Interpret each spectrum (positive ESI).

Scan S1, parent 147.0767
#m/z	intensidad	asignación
57.0340	58	C3H5O+ (loss of C2H6N2O2)
58.0656	54	C3H8N+ (loss of C2H3NO3)
66.0970	26
72.0811	175	C4H10N+ (loss of CHNO3)
72.9375	33
73.0651	221	C4H9O+ (loss of CH2N2O2)
78.9971	33
84.0445	999	C4H6NO+ (loss of CH5NO2)
84.0809	491
84.9599	42
87.9561	37
88.9526	542
97.0077	241
102.0551	35
106.9633	118
115.0758	53
119.0688	67
120.0239	70
124.0152	43
125.9614	39
128.9512	74
130.0084	174
130.0293	33
130.0503	908	C5H8NO3+ (loss of NH3)
130.0868	240
Best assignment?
[M+H]+ of C5H10N2O3, probably Glutamine, NC(=O)CCC(N)C(=O)O. Class: Carboxylic acids and derivatives. Eluted at 75 s.
Possible structures for C5H10N2O3 [M+H]+ (probability): Glutamine, NC(=O)CCC(N)C(=O)O (80%); not listed (20%)

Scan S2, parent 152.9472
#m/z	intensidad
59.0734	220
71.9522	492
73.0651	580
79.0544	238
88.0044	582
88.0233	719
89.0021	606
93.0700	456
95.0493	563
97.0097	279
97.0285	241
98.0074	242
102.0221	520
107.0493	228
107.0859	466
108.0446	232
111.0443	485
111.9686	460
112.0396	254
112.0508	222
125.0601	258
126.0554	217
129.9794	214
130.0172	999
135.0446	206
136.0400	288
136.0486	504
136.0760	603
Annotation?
No annotation. Eluted at 70 s.

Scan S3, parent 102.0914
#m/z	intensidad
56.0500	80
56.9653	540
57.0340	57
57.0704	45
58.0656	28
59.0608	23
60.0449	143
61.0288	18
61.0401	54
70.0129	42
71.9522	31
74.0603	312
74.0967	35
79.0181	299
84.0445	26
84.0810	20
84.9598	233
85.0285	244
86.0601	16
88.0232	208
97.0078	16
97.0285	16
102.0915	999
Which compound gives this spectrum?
Tentative composition C5H12NO+. Eluted at 62 s.

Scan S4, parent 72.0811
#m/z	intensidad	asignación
53.0391	23
55.0548	964	C4H7+ (loss of NH3)
56.0500	25
56.0581	36
57.0578	220
72.0811	999	precursor
Which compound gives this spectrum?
The ion is C4H10N+. Eluted at 55 s.

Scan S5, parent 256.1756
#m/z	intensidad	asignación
84.9598	34
89.0598	999	C4H9O2+ from *CCOCCO
90.0631	53
133.0863	574	C6H13O3+ from *CCOCCOCCO
134.0897	38
140.0687	158
151.0967	43	C6H15O4+ from *OCCOCCOCCO
177.1126	56	C8H17O4+ from *CCOCCOCCOCCO
204.9343	30
232.9282	49
239.0636	37
239.1489	584	C10H23O6+ (loss of NH3)
240.1523	92
250.9394	32
Which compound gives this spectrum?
[M+NH4]+ of C10H22O6, probably pentaethylene glycol, OCCOCCOCCOCCOCCO. Class: Organooxygen compounds. Eluted at 55 s.
Possible structures for C10H22O6 [M+NH4]+ (probability): pentaethylene glycol, OCCOCCOCCOCCOCCO (89%); not listed (11%)

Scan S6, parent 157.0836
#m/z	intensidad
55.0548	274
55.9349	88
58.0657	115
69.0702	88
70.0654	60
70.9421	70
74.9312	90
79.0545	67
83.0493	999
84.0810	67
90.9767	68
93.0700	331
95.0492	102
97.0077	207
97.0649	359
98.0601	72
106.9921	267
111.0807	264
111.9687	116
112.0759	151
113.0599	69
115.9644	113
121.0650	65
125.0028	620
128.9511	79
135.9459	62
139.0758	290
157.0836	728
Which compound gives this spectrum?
Tentative composition C6H14NaO3+. Another ion of the same compound would help confirm this. Eluted at 56 s.

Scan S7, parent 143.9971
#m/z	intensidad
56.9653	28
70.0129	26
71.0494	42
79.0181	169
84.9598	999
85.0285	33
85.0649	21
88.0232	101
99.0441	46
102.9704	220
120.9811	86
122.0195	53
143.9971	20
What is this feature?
Reads as inorganic or metal-containing ion. A better scan would help confirm this. Eluted at 54 s.

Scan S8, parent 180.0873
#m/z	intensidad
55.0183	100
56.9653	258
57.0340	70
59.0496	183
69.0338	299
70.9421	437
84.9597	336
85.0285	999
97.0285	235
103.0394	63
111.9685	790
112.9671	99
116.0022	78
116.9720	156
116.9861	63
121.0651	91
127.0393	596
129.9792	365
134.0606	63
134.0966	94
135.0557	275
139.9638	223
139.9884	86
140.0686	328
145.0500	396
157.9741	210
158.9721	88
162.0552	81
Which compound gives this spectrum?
The ion is C6H14NO5+. Eluted at 66 s.

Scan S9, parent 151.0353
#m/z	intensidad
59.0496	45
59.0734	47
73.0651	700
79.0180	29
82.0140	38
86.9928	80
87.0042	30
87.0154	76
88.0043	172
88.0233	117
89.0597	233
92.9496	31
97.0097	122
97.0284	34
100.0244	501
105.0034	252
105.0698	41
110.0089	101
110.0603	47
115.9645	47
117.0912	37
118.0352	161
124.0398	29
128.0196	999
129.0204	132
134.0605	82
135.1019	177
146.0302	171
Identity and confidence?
Probably not a sample metabolite as such: magnesium adduct ion, MgC5H7N2O2+. A better scan would help confirm this. Eluted at 61 s.

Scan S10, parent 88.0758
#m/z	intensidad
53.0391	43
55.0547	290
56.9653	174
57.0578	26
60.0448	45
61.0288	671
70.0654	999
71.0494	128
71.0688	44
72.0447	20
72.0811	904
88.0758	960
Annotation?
Likely formula C4H9NO ([M+H]+, ion C4H10NO+). Eluted at 75 s.

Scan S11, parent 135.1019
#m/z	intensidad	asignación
59.0496	39
73.0651	999	C4H9O+ from *CCOCC
74.0684	50
89.0598	145	C4H9O2+ (loss of C2H6O)
91.0543	105
107.0494	21
Identity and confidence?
[M+H]+ of C6H14O3, probably 2-(2-Ethoxyethoxy)ethanol, CCOCCOCCO. Class: Organooxygen compounds. Eluted at 67 s.
Possible structures for C6H14O3 [M+H]+ (probability): 2-(2-Ethoxyethoxy)ethanol, CCOCCOCCO (80%); not listed (20%)

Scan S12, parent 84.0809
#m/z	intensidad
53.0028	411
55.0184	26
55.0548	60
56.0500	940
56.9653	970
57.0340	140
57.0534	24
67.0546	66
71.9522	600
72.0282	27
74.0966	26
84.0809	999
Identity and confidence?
The ion is C5H10N+. Eluted at 70 s.

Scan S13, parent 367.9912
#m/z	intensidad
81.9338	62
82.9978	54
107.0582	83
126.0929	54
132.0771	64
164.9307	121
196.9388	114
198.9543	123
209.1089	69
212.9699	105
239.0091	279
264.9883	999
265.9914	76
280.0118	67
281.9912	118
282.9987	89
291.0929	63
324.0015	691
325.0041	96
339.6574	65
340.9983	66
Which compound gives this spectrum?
Probably not a sample metabolite as such: iron adduct ion, FeC9H14NO11+. A better scan would help confirm this. Eluted at 68 s.

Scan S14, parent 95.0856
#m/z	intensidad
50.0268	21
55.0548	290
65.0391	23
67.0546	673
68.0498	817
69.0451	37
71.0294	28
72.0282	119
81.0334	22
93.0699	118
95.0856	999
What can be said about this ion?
The ion is C7H11+. Eluted at 77 s.

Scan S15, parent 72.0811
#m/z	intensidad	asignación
53.0391	21
55.0547	941	C4H7+ (loss of NH3)
56.0499	19
56.0581	35
57.0578	247
72.0811	999	precursor
Which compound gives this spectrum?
Tentative composition C4H10N+. Eluted at 66 s.

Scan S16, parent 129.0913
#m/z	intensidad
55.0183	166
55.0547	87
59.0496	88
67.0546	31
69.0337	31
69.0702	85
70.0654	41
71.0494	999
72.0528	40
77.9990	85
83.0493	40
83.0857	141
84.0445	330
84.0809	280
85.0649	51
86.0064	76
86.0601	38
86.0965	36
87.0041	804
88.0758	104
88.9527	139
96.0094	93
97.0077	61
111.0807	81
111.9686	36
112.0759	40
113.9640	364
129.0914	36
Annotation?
Neutral losses: CH2O2 to 83.0857. Small ions: 111.0807 C7H11O+, 88.0758 C4H10NO+, 85.0649 C5H9O+, 84.0809 C5H10N+, 84.0445 C4H6NO+, 83.0857 C6H11+, 71.0494 C4H7O+, 69.0702 C5H9+, 59.0496 C3H7O+, 55.0547 C4H7+, 55.0183 C3H3O+. Eluted at 68 s.

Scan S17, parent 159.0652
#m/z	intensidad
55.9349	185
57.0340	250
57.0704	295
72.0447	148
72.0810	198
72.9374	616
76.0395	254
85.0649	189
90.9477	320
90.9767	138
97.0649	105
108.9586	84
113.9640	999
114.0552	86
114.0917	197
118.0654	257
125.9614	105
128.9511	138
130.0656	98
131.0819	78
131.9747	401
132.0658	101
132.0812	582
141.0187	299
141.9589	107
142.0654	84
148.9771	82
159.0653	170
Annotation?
Tentative composition C7H11O4+. Possibly formed in the source. Much of the strong signal is not assigned to this ion. Eluted at 66 s.

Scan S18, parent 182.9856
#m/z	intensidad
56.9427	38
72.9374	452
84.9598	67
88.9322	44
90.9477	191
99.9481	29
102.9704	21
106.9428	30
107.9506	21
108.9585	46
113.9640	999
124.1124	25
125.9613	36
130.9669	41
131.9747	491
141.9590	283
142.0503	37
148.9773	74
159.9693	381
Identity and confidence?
Reads as inorganic or metal-containing ion. Eluted at 66 s.

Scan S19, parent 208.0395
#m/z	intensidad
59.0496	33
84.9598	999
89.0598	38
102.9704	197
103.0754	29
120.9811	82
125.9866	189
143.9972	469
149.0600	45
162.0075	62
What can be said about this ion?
Probably not a sample metabolite as such: calcium adduct ion, CaC7H10N3O2+. Eluted at 72 s.

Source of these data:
Organism or sample type: Mus musculus
MS platform: Q Exactive
Material: blood plasma
Time: 10 weeks
Study: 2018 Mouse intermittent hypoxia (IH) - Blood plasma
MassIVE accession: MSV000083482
